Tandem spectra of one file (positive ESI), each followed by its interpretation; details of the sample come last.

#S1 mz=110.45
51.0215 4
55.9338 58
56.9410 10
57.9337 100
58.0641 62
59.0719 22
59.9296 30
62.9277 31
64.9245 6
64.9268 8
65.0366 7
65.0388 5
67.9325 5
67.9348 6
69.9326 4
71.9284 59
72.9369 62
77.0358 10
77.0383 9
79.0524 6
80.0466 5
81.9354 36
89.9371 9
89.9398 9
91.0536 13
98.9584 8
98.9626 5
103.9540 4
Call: No formula scored well. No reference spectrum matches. tR 1504 s.

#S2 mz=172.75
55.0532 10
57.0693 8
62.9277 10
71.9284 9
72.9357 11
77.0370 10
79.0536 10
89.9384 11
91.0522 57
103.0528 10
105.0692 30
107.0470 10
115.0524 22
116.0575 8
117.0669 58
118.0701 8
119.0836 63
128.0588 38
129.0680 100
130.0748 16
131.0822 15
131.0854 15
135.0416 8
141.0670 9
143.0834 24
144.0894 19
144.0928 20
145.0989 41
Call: No formula scored well. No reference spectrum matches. tR 1504 s.

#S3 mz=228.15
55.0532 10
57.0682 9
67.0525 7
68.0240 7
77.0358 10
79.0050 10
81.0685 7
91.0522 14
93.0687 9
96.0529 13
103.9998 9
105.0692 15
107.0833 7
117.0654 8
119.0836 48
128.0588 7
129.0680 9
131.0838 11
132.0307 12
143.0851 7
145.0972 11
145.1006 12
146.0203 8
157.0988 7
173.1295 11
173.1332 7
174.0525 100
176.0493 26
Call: Fragments with one fitting formula: 68.0240 C2H2N3+. No formula scored well. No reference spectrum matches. tR 1504 s.

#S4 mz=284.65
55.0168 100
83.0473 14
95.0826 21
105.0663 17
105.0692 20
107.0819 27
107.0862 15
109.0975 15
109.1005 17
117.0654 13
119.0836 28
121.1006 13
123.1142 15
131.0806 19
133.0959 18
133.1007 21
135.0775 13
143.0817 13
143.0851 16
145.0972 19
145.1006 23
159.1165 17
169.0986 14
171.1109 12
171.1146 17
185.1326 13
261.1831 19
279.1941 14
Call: No formula scored well. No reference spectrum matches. tR 1504 s.

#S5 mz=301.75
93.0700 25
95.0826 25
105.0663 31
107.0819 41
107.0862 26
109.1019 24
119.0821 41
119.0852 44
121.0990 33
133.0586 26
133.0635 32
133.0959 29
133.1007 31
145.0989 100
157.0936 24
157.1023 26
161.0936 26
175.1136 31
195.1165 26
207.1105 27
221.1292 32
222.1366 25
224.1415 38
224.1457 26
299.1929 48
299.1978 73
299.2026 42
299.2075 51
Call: Fragments with one fitting formula: 93.0700 C7H9+. No formula scored well. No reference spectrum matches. tR 1504 s.

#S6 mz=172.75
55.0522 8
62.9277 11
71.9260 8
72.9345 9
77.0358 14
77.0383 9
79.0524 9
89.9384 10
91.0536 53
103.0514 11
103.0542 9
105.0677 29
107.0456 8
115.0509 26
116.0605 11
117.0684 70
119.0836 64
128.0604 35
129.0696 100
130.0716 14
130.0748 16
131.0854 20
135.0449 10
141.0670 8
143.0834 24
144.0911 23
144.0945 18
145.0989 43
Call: No formula scored well. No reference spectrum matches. tR 1504 s.

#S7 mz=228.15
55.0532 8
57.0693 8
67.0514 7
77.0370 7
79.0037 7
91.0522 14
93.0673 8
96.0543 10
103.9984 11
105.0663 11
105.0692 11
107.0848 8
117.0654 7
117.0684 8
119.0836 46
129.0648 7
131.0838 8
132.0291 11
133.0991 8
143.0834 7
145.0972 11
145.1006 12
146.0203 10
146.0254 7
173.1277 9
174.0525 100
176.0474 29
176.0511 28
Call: No formula scored well. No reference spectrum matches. tR 1505 s.

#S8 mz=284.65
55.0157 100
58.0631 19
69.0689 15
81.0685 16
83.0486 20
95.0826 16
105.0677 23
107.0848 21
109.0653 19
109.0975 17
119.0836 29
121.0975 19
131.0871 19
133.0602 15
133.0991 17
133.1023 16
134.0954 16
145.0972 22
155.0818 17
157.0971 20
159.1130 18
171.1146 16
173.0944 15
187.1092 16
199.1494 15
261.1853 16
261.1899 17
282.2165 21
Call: No formula scored well. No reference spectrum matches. tR 1505 s.

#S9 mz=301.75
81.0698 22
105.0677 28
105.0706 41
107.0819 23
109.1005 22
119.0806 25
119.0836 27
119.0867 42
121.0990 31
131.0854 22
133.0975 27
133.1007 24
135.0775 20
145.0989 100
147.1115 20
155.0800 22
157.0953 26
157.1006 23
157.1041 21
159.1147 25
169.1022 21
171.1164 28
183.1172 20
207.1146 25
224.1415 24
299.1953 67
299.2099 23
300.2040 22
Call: Fragments with one fitting formula: 81.0698 C6H9+. No formula scored well. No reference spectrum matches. tR 1505 s.

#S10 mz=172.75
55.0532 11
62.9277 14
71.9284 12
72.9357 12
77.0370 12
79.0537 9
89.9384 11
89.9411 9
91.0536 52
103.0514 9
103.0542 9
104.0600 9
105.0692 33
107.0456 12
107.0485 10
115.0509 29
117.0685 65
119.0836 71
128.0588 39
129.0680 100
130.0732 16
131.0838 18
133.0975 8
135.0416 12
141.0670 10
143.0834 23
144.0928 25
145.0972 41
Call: No formula scored well. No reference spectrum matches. tR 1505 s.

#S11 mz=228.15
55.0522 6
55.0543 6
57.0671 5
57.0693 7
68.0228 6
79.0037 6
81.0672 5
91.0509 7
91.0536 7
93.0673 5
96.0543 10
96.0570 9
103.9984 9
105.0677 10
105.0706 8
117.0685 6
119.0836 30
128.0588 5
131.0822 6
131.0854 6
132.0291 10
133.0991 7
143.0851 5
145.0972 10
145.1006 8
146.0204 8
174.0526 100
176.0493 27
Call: Fragments with one fitting formula: 131.0854 C10H11+, 55.0543 C4H7+. No formula scored well. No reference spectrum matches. tR 1505 s.

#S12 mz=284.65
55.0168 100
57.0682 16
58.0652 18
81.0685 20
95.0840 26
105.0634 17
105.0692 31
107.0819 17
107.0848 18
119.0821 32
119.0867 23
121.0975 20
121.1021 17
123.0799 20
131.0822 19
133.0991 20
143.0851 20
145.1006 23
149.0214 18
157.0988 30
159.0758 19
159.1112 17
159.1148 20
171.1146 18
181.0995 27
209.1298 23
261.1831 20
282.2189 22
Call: Fragments with one fitting formula: 58.0652 C3H8N+. No formula scored well. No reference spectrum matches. tR 1505 s.

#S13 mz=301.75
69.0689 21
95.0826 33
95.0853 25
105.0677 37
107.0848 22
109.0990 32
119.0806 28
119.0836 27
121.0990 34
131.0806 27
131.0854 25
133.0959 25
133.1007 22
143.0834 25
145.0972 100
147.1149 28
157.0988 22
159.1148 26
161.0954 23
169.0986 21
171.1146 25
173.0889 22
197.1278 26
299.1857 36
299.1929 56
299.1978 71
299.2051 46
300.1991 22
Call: Fragments with one fitting formula: 95.0853 C7H11+. No formula scored well. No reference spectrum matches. tR 1505 s.

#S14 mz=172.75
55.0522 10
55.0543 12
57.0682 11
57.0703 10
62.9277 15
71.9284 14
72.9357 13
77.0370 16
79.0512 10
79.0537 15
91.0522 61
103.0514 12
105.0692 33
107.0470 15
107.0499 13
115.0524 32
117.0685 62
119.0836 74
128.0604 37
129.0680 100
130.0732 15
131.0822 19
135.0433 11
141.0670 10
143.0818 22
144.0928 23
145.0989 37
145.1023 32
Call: No formula scored well. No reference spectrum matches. tR 1506 s.

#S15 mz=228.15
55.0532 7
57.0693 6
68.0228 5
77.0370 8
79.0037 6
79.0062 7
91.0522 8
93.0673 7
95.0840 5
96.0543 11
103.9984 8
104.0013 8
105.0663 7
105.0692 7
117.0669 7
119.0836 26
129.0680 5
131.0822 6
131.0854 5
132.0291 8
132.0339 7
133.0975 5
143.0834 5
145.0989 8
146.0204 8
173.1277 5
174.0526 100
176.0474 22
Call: Fragments with one fitting formula: 131.0854 C10H11+. No formula scored well. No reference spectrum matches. tR 1506 s.

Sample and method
Species named by the depositors: Water
Preparation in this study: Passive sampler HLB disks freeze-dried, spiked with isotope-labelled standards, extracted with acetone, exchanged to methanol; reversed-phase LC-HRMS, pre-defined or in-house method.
Method: in-house method, reversed-phase LC-HRMS
Material: drinking water passive sampler extract
Accession: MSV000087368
